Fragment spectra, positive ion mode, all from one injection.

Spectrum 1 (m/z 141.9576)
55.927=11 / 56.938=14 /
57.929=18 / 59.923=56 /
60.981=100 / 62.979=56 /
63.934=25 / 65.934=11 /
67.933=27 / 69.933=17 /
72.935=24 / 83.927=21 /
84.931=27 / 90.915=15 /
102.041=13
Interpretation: Likely inorganic or metal-containing ion. This scan alone may not settle the call. (p = 0.78). RT 2.4 min.

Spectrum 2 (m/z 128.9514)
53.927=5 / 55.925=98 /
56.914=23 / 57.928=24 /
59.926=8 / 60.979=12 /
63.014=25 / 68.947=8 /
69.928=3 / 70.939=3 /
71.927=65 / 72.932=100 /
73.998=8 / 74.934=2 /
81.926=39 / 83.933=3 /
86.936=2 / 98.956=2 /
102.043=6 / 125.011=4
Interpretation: Likely inorganic or metal-containing ion. (p = 0.80). RT 2.4 min.

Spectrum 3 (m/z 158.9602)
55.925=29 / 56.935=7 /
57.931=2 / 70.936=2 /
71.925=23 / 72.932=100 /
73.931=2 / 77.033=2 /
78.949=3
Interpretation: Likely inorganic or metal-containing ion. (p = 0.80). RT 2.4 min.

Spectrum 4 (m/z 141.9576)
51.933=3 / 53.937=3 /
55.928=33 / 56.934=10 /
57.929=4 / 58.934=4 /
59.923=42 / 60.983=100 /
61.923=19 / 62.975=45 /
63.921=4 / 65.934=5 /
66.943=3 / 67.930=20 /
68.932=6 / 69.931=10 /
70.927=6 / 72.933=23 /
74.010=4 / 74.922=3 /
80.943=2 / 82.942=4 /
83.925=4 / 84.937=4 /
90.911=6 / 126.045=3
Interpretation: Likely inorganic or metal-containing ion. This scan alone may not settle the call. (p = 0.78). RT 2.4 min.

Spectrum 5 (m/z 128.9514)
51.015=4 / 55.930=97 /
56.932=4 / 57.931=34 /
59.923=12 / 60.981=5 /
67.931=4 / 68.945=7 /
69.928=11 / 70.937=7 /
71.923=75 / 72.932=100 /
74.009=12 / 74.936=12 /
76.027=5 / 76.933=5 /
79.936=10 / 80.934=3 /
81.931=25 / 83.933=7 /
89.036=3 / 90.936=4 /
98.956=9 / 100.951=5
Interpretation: Likely inorganic or metal-containing ion. (p = 0.80). RT 2.4 min.

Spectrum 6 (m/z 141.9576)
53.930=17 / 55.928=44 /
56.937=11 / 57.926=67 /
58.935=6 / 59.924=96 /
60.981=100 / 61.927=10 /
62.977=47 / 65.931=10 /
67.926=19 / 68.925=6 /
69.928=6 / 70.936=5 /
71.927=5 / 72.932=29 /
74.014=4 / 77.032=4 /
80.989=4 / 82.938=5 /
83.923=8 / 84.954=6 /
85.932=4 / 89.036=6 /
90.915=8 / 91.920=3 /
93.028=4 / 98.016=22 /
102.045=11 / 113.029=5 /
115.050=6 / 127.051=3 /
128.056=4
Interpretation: Likely inorganic or metal-containing ion. This scan alone may not settle the call. (p = 0.78). RT 2.5 min.

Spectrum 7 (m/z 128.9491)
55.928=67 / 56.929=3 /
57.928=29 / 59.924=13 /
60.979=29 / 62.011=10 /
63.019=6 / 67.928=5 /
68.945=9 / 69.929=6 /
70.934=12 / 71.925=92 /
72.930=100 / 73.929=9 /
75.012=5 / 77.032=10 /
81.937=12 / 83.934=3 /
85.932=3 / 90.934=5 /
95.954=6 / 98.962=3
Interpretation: Likely inorganic or metal-containing ion. This scan alone may not settle the call. (p = 0.78). RT 2.5 min.

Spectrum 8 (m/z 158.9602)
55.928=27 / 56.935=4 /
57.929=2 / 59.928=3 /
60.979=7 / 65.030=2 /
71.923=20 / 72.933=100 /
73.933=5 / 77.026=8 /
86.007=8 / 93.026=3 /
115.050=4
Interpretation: Likely inorganic or metal-containing ion. (p = 0.80). RT 2.5 min.

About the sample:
Organism or sample type: Tasmannia piperita
Instrument: Xevo G2 XS Tof
Preparation in this study: Plant extract analysed by UPLC-QTOF (Xevo G2 XS) in data-dependent acquisition mode.
Method: collision energy ramp 45-60 V
Material: plant extract
Data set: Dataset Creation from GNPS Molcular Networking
